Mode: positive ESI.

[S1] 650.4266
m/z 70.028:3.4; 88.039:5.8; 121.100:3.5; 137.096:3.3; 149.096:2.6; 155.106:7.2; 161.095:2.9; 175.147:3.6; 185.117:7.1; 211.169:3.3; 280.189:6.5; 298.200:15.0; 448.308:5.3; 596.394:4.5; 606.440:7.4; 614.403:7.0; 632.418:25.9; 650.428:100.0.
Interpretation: Neutral losses: 2 H2O to 614.403, 3 H2O to 596.394. By mass alone: 155.106 C9H15O2+, 149.096 C10H13O+, 137.096 C9H13O+, 88.039 C3H6NO2+, 70.028 C3H4NO+. Elutes at 470 s.

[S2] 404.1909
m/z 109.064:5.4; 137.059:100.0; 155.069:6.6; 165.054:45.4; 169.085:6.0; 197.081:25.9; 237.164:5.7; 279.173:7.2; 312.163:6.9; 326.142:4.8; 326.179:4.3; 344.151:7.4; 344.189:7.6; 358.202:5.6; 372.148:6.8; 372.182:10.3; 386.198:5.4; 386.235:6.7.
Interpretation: By mass alone: 169.085 C9H13O3+, 137.059 C8H9O2+, 109.064 C7H9O+. Elutes at 473 s.

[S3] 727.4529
m/z 69.956:0.6; 80.939:1.5; 86.037:0.6; 136.820:0.6; 145.102:0.7; 212.165:1.3; 227.903:0.5; 262.822:0.8; 519.343:0.9 <C34H47O4+>; 579.354:0.8 <C38H47N2O3+ (C3H16O6 lost)>; 645.276:0.7; 673.435:0.6; 691.427:3.0 <C41H59N2O7+ (2 H2O lost)>; 692.442:1.6; 708.463:1.2; 709.440:14.2 <C41H61N2O8+ (H2O lost)>; 710.442:5.1; 727.451:100.0 <C41H63N2O9+ precursor>.
Interpretation: C41H63N2O9+; most likely C41H62N2O9 as [M+H]+. No structure assigned. This scan alone may not settle the call. Confidence 0.71. Elutes at 474 s.

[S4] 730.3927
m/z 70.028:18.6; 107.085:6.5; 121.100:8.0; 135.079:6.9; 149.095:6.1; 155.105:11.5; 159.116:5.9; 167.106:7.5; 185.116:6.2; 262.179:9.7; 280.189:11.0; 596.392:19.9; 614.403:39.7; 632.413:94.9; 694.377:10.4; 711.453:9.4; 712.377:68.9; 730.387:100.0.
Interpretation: Neutral losses: H3PO4 to 632.413. By mass alone: 159.116 C12H15+, 149.095 C10H13O+, 135.079 C9H11O+, 107.085 C8H11+, 70.028 C3H4NO+. Elutes at 475 s.

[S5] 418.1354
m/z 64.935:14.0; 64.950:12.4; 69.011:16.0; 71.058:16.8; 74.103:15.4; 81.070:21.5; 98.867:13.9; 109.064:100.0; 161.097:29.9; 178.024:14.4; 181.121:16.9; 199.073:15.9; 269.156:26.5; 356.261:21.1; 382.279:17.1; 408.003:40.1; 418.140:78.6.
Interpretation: By mass alone: 109.064 C7H9O+, 81.070 C6H9+. Elutes at 476 s.

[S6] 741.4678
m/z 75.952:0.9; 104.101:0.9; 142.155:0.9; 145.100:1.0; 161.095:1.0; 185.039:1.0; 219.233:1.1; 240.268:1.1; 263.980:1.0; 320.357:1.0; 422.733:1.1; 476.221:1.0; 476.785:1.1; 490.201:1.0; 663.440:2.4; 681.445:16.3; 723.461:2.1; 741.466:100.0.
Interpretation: Neutral losses: C2H4O2 to 681.445. By mass alone: 145.100 C11H13+. Elutes at 479 s.

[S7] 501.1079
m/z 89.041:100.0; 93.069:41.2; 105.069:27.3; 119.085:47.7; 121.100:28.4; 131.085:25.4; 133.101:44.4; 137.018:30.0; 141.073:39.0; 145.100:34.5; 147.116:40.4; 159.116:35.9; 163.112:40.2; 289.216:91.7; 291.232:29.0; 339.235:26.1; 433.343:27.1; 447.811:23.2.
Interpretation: By mass alone: 159.116 C12H15+, 147.116 C11H15+, 145.100 C11H13+, 133.101 C10H13+, 131.085 C10H11+, 121.100 C9H13+, 119.085 C9H11+, 105.069 C8H9+, 93.069 C7H9+. Elutes at 482 s.

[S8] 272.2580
m/z 58.065:0.9 <C3H8N+>; 71.085:0.5 <C5H11+>; 100.075:1.5 <C5H10NO+ (C11H24O lost)>; 104.070:8.2 <C4H10NO2+ (C12H24 lost)>; 272.258:100.0 <C16H34NO2+ precursor>.
Interpretation: C16H34NO2+; most likely C16H33NO2 as [M+H]+. No structure assigned. Likely class: Carboxylic acids and derivatives. Confidence 0.83. Elutes at 483 s.
Possible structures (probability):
- 2-(Dodecyldimethylammonio)acetate, CCCCCCCCCCCC[N+](C)(C)CC(=O)[O-] as [M+H]+ 41%
- dodecyl 2-(dimethylamino)acetate, CCCCCCCCCCCCOC(=O)CN(C)C as [M+H]+ 4%
- Dodecyl methacrylate, C=C(C)C(=O)OCCCCCCCCCCCC as [M+NH4]+ 4%
- not listed 51%

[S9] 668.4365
m/z 88.039:8.4 <C3H6NO2+>; 121.101:5.8 <C9H13+>; 135.080:5.3 <C9H11O+>; 137.095:5.0 <C9H13O+>; 155.106:13.6 <C9H15O2+>; 175.148:7.0 <C13H19+>; 280.191:7.6; 298.200:27.8 <C16H28NO4+>; 319.188:4.9 <C19H27O4+>; 337.201:6.8 <C22H27NO2+•>; 338.230:8.9 <C19H32NO4+>; 356.242:19.0 <C19H34NO5+>; 376.285:5.8; 606.442:7.4; 624.445:9.2 <C35H62NO8+ (CO2 lost)>; 632.413:14.4 <C36H58NO8+ (2 H2O lost)>; 650.424:51.2 <C36H60NO9+ (H2O lost)>; 668.436:100.0 <C36H62NO10+ precursor>.
Interpretation: Ion formula probably C36H62NO10+. This scan alone may not settle the call. Confidence 0.87. Elutes at 485 s.

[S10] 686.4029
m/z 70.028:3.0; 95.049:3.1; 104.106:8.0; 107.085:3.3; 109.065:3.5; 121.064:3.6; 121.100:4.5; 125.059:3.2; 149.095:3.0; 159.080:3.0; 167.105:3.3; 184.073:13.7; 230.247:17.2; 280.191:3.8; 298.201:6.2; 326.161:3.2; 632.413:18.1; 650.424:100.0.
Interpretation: Neutral losses: HCl to 650.424. By mass alone: 104.106 C5H14NO+. Elutes at 487 s.

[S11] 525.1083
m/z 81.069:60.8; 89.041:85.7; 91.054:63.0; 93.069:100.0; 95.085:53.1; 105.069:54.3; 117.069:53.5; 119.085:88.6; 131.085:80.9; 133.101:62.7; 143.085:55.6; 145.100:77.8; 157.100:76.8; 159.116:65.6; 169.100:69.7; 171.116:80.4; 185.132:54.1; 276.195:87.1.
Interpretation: By mass alone: 171.116 C13H15+, 169.100 C13H13+, 159.116 C12H15+, 157.100 C12H13+, 145.100 C11H13+, 143.085 C11H11+, 133.101 C10H13+, 131.085 C10H11+, 119.085 C9H11+, 117.069 C9H9+, 105.069 C8H9+, 95.085 C7H11+, 93.069 C7H9+, 91.054 C7H7+, 81.069 C6H9+. Possible markers: 91.054 (benzyl or tropylium). Elutes at 488 s.

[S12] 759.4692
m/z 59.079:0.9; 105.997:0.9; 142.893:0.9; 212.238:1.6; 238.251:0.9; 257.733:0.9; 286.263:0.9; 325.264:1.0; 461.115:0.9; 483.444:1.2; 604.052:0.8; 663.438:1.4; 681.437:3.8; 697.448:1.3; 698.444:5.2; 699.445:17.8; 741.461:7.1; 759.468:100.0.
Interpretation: Ion formula probably C42H65N2O10+. The selected precursor is its M+2 isotope peak. Confidence 0.76. Elutes at 490 s.

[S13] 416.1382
m/z 81.069:25.0 <C6H9+>; 109.064:100.0 <C7H9O+>; 126.091:34.2 <C7H12NO+>; 129.054:9.6 <C6H9O3+>; 133.100:10.5 <C10H13+>; 159.080:10.2 <C11H11O+>; 161.096:17.3 <C11H13O+>; 166.086:15.1 <C9H12NO2+>; 195.057:17.5 <C11H12ClO+>; 216.130:14.0; 223.052:17.2; 269.153:16.0 <C18H21O2+ (C2H7Cl2NO2 lost)>; 305.130:25.0 <C18H22ClO2+ (C2H6ClNO2 lost)>; 341.104:21.6; 344.185:14.5; 356.192:10.0; 380.163:17.9; 408.001:18.6.
Interpretation: Ion formula probably C20H28Cl2NO4+. Confidence 0.65. Elutes at 493 s.

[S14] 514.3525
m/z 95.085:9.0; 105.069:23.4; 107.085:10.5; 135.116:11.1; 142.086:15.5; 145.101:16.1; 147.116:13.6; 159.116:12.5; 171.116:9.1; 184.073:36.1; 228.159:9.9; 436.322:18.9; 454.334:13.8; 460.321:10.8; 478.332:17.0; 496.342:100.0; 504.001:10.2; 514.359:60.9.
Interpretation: By mass alone: 171.116 C13H15+, 159.116 C12H15+, 147.116 C11H15+, 145.101 C11H13+, 142.086 C7H12NO2+, 135.116 C10H15+, 107.085 C8H11+, 105.069 C8H9+, 95.085 C7H11+. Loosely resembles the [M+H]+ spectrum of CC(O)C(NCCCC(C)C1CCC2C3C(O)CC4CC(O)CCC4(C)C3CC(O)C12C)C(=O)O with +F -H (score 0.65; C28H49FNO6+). Elutes at 495 s.

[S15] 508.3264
m/z 86.096:2.3; 104.106:68.5 <C5H14NO+>; 132.101:26.0 <C6H14NO2+>; 166.995:1.4; 178.107:7.0 <C7H16NO4+>; 508.325:100.0 <C28H46NO7+ precursor>.
Interpretation: Likely CCC=CCC=CCC=CCC=CCC=CCC(=O)OCC(O)COC(OCC[N+](C)(C)C)C(=O)[O-] or a close isomer (C28H45NO7, [M+H]+). Confidence 0.71. Elutes at 498 s.
Possible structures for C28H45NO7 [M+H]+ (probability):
- CCC=CCC=CCC=CCC=CCC=CCC(=O)OCC(O)COC(OCC[N+](C)(C)C)C(=O)[O-] 71%
- not listed 29%

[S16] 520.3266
m/z 97.064:3.1; 116.106:3.5; 142.086:8.9 <C7H12NO2+>; 156.102:3.1; 209.117:3.5; 256.154:10.9 <C13H22NO4+>; 257.932:2.4; 347.221:2.5; 424.285:3.1; 442.297:3.9; 458.328:2.7; 484.308:9.4; 502.315:100.0 <C29H44NO6+ (H2O lost)>; 504.000:3.5; 520.325:81.7 <C29H46NO7+ precursor>.
Interpretation: Ion formula probably C29H46NO7+. Confidence 0.85. Elutes at 499 s.

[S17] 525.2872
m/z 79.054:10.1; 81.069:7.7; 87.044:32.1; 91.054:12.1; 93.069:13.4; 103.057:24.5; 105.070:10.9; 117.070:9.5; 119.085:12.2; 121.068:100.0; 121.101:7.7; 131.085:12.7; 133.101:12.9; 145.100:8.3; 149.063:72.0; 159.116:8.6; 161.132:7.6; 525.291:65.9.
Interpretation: Ranked ion formulas (unconfirmed): C28H45O7S+, score 0.84. Top candidate: [M+H]+ of C28H44O7S. If C28H45O7S+: fragments: 161.132 C12H17+, 159.116 C12H15+, 149.063 C6H13O2S+, 145.100 C11H13+, 133.101 C10H13+, 131.085 C10H11+, 121.101 C9H13+, 121.068 C5H13OS+, 119.085 C9H11+, 117.070 C9H9+, 105.070 C8H9+, 103.057 C5H11S+, 93.069 C7H9+, 91.054 C7H7+, 87.044 C4H7O2+, 81.069 C6H9+, 79.054 C6H7+. Elutes at 500 s.

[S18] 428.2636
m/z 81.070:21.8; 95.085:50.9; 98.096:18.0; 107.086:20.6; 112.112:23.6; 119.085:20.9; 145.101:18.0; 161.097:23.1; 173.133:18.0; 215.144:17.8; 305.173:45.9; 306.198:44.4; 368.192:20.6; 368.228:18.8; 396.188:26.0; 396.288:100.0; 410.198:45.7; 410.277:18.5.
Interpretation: By mass alone: 145.101 C11H13+, 119.085 C9H11+, 112.112 C7H14N+, 107.086 C8H11+, 98.096 C6H12N+, 95.085 C7H11+, 81.070 C6H9+. Elutes at 500 s.

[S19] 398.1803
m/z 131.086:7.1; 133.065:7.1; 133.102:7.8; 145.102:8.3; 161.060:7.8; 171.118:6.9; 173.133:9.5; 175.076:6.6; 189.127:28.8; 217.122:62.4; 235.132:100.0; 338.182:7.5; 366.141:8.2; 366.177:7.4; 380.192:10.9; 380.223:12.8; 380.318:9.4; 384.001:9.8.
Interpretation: No annotation. Elutes at 502 s.

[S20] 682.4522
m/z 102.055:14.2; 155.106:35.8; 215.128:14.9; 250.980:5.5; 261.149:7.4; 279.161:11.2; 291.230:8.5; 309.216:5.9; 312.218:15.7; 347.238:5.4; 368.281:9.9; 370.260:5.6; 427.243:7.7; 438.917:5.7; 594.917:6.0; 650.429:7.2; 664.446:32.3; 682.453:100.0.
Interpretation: By mass alone: 155.106 C9H15O2+, 102.055 C4H8NO2+. Elutes at 502 s.

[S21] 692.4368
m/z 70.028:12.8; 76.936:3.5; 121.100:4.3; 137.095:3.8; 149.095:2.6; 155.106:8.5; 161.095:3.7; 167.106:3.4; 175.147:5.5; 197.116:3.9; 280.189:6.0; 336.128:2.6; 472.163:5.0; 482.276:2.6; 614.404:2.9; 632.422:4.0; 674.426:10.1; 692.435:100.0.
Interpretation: Neutral losses: H2O to 674.426. Ranked ion formulas (unconfirmed): C38H62NO10+, score 0.82. Top candidate: [M+H]+ of C38H61NO10. If C38H62NO10+: fragments: 674.426 C38H60NO9+, 614.404 C36H56NO7+, 336.128 C13H22NO9+, 280.189 C16H26NO3+, 197.116 C11H17O3+, 175.147 C13H19+, 167.106 C10H15O2+, 161.095 C11H13O+, 155.106 C9H15O2+, 149.095 C10H13O+, 137.095 C9H13O+, 121.100 C9H13+, 70.028 C3H4NO+. Elutes at 504 s.

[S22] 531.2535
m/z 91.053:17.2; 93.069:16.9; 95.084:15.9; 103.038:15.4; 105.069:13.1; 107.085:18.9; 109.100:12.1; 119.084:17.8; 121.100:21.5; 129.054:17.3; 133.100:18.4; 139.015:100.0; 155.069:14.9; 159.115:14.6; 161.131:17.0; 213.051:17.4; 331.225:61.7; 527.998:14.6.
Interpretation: By mass alone: 161.131 C12H17+, 133.100 C10H13+, 129.054 C6H9O3+, 121.100 C9H13+, 119.084 C9H11+, 107.085 C8H11+, 105.069 C8H9+, 103.038 C4H7O3+, 93.069 C7H9+. Elutes at 506 s.

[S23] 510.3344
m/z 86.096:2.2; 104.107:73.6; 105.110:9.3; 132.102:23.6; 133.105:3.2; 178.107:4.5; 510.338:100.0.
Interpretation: By mass alone: 132.102 C6H14NO2+, 104.107 C5H14NO+. Possible markers: 104.107 (choline). Elutes at 507 s.

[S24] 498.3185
m/z 86.096:3.9; 104.106:42.6 <C5H14NO+>; 184.073:100.0 <C5H15NO4P+>; 258.109:3.2; 448.282:4.9 <C22H43NO6P+ (CH6O2 lost)>.
Interpretation: A weak lead: LPC 15:0;O, C23H48NO8P, [M+H]+. Confidence 0.88. Elutes at 509 s.

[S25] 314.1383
m/z 268.096:21.5 <C16H14NO3+ (C2H6O lost)>; 269.100:2.8; 286.107:100.0 <C16H16NO4+ (C2H4 lost)>; 287.110:13.0.
Interpretation: Likely Coumarin 314, CCOC(=O)c1cc2cc3c4c(c2oc1=O)CCCN4CCC3 (C18H19NO4, [M+H]+). Likely class: Coumarins and derivatives. Confidence 0.86. Elutes at 511 s.
Possible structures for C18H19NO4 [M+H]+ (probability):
- Coumarin 314, CCOC(=O)c1cc2cc3c4c(c2oc1=O)CCCN4CCC3 86%
- not listed 14%

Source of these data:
Source given for the study: environmental samples
Mass spectrometer: LTQ Orbitrap Elite
Study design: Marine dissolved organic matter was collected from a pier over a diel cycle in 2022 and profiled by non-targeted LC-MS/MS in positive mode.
Setting: coastal pier, diel sampling
Extract: PPL solid-phase extraction
Method: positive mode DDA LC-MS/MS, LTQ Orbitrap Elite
Material: seawater dissolved organic matter
Study: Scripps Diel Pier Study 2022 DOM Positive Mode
